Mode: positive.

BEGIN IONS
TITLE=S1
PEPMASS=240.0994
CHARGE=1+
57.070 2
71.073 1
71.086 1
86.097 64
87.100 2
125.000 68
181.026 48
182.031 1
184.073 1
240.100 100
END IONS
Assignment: Tentatively C[N+](C)(C)CCOP(=O)(O)OCCC=O or a related isomer (C8H19NO5P, [M]+). Likely class: Organic phosphoric acids and derivatives. Observed at 6.1 min.
Ranked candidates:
- Glycero-3-phosphocholine, C[N+](C)(C)CCOP(=O)([O-])OCC(O)CO as [M+H-H2O]+ 30%
- C[N+](C)(C)CCOP(=O)(O)OCCC=O as [M]+ 21%
- C[N+](C)(C)CCOP(=O)([O-])OCC1CO1 as [M+H]+ 6%
- 2-oxopropyl 2-(trimethylazaniumyl)ethyl phosphate, CC(=O)COP(=O)([O-])OCC[N+](C)(C)C as [M]+ 6%
- none of these 37%
Fragment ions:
- 86.097 C5H12N+
- 125.000 C2H6O4P+
- 181.026 C5H10O5P+
- 240.100 C8H19NO5P+ precursor

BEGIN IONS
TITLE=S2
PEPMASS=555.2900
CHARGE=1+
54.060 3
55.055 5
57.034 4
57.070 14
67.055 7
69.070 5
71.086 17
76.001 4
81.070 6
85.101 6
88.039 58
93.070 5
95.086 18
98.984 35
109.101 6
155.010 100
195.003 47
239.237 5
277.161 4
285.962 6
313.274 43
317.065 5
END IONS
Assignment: A weak lead: LPI 16:0, C25H49O12P, [M+H-H2O]+. Observed at 6.1 min.
Fragment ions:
- 55.055 C4H7+
- 57.034 C3H5O+
- 57.070 C4H9+
- 67.055 C5H7+
- 69.070 C5H9+
- 71.086 C5H11+
- 81.070 C6H9+
- 85.101 C6H13+
- 93.070 C7H9+
- 95.086 C7H11+
- 98.984 H4O4P+
- 109.101 C8H13+
- 155.010 C3H8O5P+
- 239.237 C16H31O+
- 313.274 C19H37O3+
- 317.065 C9H18O10P+

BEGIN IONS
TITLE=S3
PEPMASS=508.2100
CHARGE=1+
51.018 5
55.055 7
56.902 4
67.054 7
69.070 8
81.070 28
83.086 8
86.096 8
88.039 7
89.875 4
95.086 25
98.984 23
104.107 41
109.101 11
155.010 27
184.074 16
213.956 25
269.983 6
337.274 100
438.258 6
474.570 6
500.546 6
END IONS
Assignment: Low-mass fragments fit 109.101 C8H13+, 104.107 C5H14NO+, 95.086 C7H11+, 88.039 C3H6NO2+, 86.096 C5H12N+, 83.086 C6H11+, 81.070 C6H9+, 69.070 C5H9+, 67.054 C5H7+. Observed at 6.2 min.

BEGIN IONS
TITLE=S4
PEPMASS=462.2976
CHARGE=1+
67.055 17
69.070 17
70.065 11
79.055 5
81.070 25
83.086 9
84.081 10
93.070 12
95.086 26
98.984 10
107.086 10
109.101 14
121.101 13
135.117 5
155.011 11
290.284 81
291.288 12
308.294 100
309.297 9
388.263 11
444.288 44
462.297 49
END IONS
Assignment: Likely the lipid LPE O-18:3 (C23H44NO6P, [M+H]+). Observed at 6.1 min.
Fragment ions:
- 67.055 C5H7+
- 69.070 C5H9+
- 70.065 C4H8N+
- 79.055 C6H7+
- 81.070 C6H9+
- 83.086 C6H11+
- 84.081 C5H10N+
- 93.070 C7H9+
- 95.086 C7H11+
- 98.984 H4O4P+
- 107.086 C8H11+
- 109.101 C8H13+
- 121.101 C9H13+
- 135.117 C10H15+
- 155.011 C3H8O5P+
- 290.284 C20H36N+
- 308.294 C20H38NO+
- 388.263 C20H39NO4P+
- 444.288 C23H43NO5P+
- 462.297 C23H45NO6P+ precursor

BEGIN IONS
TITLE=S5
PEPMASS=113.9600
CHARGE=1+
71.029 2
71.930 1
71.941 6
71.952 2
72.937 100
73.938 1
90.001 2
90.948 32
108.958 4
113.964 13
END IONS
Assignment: Reads as inorganic or metal-containing ion. Observed at 6.1 min.

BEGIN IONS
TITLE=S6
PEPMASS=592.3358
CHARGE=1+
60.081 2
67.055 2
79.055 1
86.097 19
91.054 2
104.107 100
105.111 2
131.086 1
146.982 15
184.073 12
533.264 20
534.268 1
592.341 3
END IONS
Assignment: Likely the lipid LPC 22:5 (C30H52NO7P, [M+Na]+). Observed at 6.2 min.
Fragment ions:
- 86.097 C5H12N+
- 104.107 C5H14NO+
- 146.982 C2H5NaO4P+
- 533.264 C27H43NaO7P+
- 592.341 C30H52NNaO7P+ precursor

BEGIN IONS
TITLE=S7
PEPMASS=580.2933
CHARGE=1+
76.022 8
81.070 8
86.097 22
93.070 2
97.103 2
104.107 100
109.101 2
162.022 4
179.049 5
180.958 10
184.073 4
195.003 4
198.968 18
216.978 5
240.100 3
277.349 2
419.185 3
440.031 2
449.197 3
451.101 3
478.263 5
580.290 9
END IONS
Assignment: Low-mass fragments fit 104.107 C5H14NO+, 86.097 C5H12N+, 81.070 C6H9+. Observed at 6.1 min.

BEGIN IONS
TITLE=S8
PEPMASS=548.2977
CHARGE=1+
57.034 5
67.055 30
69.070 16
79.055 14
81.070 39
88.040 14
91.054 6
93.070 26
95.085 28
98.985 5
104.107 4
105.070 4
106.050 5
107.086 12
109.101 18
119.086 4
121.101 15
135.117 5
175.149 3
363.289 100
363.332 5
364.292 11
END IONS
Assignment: A weak lead: LPS 20:3, C26H46NO9P, [M+H]+. Observed at 6.1 min.
Fragment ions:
- 57.034 C3H5O+
- 67.055 C5H7+
- 69.070 C5H9+
- 79.055 C6H7+
- 81.070 C6H9+
- 88.040 C3H6NO2+
- 91.054 C7H7+
- 93.070 C7H9+
- 95.085 C7H11+
- 98.985 H4O4P+
- 104.107 C5H14NO+
- 106.050 C3H8NO3+
- 107.086 C8H11+
- 109.101 C8H13+
- 121.101 C9H13+
- 135.117 C10H15+
- 363.289 C23H39O3+

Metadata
Species: Mus musculus
Instrument: Q Exactive
Preparation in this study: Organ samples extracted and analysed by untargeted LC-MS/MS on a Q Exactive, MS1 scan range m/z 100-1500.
Run details: sex: female
Data set: ABX 3D Mouse Plates 22-28
